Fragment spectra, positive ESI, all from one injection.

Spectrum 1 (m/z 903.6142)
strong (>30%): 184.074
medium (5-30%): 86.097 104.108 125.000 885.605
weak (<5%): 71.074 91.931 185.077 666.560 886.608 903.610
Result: Neutral losses: H2O to 885.605. Low-mass fragments fit 104.108 C5H14NO+, 86.097 C5H12N+. No formula scored well. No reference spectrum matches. Elutes at 777 s.

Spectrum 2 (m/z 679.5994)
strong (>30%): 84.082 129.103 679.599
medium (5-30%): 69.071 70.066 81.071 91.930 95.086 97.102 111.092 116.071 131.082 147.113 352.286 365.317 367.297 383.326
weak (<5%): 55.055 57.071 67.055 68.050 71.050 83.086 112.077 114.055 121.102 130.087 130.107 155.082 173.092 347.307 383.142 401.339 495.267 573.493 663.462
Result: Tentative composition C41H79N2O5+. Likely class: Carboxylic acids and derivatives. A better scan would help confirm this. Estimated probability 0.70. Elutes at 776 s.
Candidates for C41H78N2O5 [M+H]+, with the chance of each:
- CCCCCCCCCC=CCCCCCCCC(=O)OC(CCCCCCCC)CCCCCCCC(=O)NC(CCCN)C(=O)O: 8%
- CCCCCCCCC=CCCCCCCCC(=O)OC(CCCCCCCCCCCCCCC)CC(=O)NC(CCCN)C(=O)O (in silico): 4%
- none of these: 88%

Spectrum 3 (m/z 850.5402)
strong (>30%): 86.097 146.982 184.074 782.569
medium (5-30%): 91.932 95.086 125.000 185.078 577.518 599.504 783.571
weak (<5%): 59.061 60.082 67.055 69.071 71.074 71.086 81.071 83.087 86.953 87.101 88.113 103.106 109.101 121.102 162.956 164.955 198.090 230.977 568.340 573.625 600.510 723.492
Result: Low-mass fragments fit 95.086 C7H11+, 86.097 C5H12N+. No formula scored well. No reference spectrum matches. Elutes at 777 s.

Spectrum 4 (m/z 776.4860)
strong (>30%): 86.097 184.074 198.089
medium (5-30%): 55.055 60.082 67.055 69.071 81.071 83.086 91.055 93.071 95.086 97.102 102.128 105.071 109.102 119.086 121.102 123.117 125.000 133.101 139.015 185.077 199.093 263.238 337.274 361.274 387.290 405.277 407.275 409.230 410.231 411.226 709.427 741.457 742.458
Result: Neutral losses: H2O + NH3 to 741.457. Low-mass fragments fit 95.086 C7H11+, 86.097 C5H12N+, 81.071 C6H9+, 69.071 C5H9+, 67.055 C5H7+. No formula scored well. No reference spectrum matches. Elutes at 777 s.

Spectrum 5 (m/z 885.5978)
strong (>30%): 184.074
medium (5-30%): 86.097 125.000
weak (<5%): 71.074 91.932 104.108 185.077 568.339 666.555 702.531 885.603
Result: Tentative composition C48H87NO11P+. The selected precursor is its M+1 isotope peak. Estimated probability 0.55. Elutes at 776 s.

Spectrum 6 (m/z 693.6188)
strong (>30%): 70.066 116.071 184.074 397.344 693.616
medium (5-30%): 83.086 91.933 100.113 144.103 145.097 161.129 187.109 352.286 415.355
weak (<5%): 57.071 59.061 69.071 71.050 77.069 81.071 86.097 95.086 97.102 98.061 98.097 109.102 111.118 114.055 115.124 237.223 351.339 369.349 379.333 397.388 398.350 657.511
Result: Low-mass fragments fit 145.097 C6H13N2O2+, 116.071 C5H10NO2+, 100.113 C6H14N+, 83.086 C6H11+, 70.066 C4H8N+. No formula scored well. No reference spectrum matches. Elutes at 776 s.

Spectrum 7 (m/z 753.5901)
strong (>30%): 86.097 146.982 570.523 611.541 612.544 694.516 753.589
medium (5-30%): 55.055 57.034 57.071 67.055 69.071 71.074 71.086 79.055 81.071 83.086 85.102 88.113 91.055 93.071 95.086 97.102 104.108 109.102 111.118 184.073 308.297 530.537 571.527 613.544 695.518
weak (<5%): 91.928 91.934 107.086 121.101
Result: Neutral losses: C3H9N to 694.516. Probably SM 36:1;O2, C41H83N2O6P, as [M+Na]+. Estimated probability 0.89. Elutes at 774 s.

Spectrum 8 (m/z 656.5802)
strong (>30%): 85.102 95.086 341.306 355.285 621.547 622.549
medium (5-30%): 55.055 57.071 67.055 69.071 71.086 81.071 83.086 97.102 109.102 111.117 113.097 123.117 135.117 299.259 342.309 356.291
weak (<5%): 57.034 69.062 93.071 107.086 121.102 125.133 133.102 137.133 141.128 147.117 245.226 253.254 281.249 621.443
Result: Neutral losses: H2O + NH3 to 621.547. Tentative composition C39H78NO6+. Elutes at 778 s.

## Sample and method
Organism or sample type: Homo sapiens
Acquired on: Q-Exactive
Preparation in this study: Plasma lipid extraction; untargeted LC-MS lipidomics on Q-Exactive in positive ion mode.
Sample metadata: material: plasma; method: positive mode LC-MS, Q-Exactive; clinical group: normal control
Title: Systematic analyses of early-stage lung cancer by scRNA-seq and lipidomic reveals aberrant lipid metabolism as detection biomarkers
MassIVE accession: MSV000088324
